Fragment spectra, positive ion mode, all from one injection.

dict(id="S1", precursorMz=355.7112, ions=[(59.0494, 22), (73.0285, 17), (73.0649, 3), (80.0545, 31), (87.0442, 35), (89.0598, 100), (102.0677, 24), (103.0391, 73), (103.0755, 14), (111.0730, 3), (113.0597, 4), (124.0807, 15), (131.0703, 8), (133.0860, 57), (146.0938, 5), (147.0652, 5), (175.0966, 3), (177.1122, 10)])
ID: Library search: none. No formula scored well. Small ions: 133.0860 C6H13O3+, 103.0755 C5H11O2+, 103.0391 C4H7O3+, 89.0598 C4H9O2+, 87.0442 C4H7O2+, 73.0285 C3H5O2+, 59.0494 C3H7O+. Retention time: 808 s.

dict(id="S2", precursorMz=217.1068, ions=[(83.0492, 4, "C5H7O+ loss of C5H10O4"), (83.0857, 3, "C6H11+ loss of C4H6O5"), (85.0648, 3, "C5H9O+ loss of C5H8O4"), (89.0598, 8, "C4H9O2+ loss of C6H8O3"), (93.0700, 4, "C7H9+ loss of C3H8O5"), (101.0599, 5, "C5H9O2+ loss of C5H8O3"), (107.0856, 4, "C8H11+ loss of C2H6O5"), (111.0442, 26, "C6H7O2+ loss of C4H10O3"), (111.0806, 3, "C7H11O+ loss of C3H6O4"), (129.0547, 9, "C6H9O3+ loss of C4H8O2"), (133.1013, 2), (135.1168, 4), (155.0704, 62, "C8H11O3+ loss of C2H6O2"), (157.1012, 2), (173.0810, 45, "C8H13O4+ loss of C2H4O"), (199.0965, 6, "C10H15O4+ loss of H2O"), (199.1485, 3), (217.1058, 100, "precursor")])
ID: [M+H]+ of C10H16O5; a weak lead is Lactone G (AA-DEG), O=C1CCCCC(=O)OCCOCCO1 or something close to it. Retention time: 804 s.
Candidates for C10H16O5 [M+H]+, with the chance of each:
Lactone G (AA-DEG), O=C1CCCCC(=O)OCCOCCO1: 0.46
other: 0.54

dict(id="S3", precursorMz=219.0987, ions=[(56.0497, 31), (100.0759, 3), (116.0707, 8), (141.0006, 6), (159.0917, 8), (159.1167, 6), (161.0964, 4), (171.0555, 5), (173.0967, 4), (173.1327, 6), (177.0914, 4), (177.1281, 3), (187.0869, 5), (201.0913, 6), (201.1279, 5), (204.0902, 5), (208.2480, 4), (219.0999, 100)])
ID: Composition C11H16NaO3+; not identified further. Another ion of the same compound would help confirm this. Retention time: 804 s.

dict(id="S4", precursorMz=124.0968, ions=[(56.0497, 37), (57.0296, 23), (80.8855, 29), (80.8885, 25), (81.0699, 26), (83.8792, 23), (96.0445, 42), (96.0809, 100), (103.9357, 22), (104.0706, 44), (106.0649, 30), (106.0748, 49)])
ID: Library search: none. No formula scored well. Retention time: 807 s.

dict(id="S5", precursorMz=128.1069, z="1+", ions=[(55.0545, 11, "C4H7+ loss of C3H7NO"), (55.9823, 2), (61.9561, 2), (72.0808, 6, "C4H10N+ loss of C3H4O"), (79.0294, 2), (82.0652, 4, "C5H8N+ loss of C2H6O"), (83.0856, 50, "C6H11+ loss of CH3NO"), (100.0758, 6, "C5H10NO+ loss of C2H4"), (110.0601, 4), (125.0976, 3), (128.1071, 100, "precursor")])
ID: Tentatively N-Cyclohexylformamide, O=CNC1CCCCC1 (C7H13NO, [M+H]+). Retention time: 809 s.
Candidates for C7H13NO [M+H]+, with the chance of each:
N-Cyclohexylformamide, O=CNC1CCCCC1: 0.59
other: 0.41

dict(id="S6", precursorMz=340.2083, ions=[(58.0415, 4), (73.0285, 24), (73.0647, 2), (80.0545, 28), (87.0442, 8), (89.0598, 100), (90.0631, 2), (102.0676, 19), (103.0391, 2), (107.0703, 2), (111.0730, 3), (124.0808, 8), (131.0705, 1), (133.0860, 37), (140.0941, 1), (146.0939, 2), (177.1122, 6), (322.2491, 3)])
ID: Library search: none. No formula scored well. Small ions: 133.0860 C6H13O3+, 89.0598 C4H9O2+, 87.0442 C4H7O2+, 73.0285 C3H5O2+. Retention time: 804 s.

dict(id="S7", precursorMz=696.4370, z="1+", ions=[(73.0648, 2), (87.0442, 16, "C4H7O2+"), (89.0598, 100, "C4H9O2+ (piece *CCOCCO)"), (107.0703, 2), (117.0910, 1), (131.0704, 4), (133.0860, 51, "C6H13O3+ (piece *CCOCCOCCO)"), (175.0966, 2), (177.1122, 8, "C8H17O4+ (piece *CCOCCOCCOCCO)")])
ID: [M+NH4]+ of C30H62O16, probably HO-PEG15-OH, OCCOCCOCCOCCOCCOCCOCCOCCOCCOCCOCCOCCOCCOCCOCCO. Class: Organooxygen compounds. Retention time: 805 s.
Candidates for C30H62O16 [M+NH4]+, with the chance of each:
HO-PEG15-OH, OCCOCCOCCOCCOCCOCCOCCOCCOCCOCCOCCOCCOCCOCCOCCO: 0.89
other: 0.11

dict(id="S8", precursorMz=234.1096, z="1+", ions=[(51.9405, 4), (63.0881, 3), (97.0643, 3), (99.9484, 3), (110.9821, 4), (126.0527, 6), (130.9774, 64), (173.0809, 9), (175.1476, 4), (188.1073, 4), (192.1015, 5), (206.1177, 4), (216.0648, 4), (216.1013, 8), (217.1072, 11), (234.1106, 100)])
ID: Composition C11H17NNaO3+; not identified further. Another ion of the same compound would help confirm this. Retention time: 807 s.

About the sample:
MS platform: Q Exactive HF
Preparation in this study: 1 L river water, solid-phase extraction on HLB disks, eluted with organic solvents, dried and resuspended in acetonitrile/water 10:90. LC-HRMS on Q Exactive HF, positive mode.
Material: river surface water
Setting: river, Luxembourg monitoring
Extract: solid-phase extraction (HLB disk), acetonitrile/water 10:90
Method: LC-HRMS Q Exactive HF, positive mode
Study: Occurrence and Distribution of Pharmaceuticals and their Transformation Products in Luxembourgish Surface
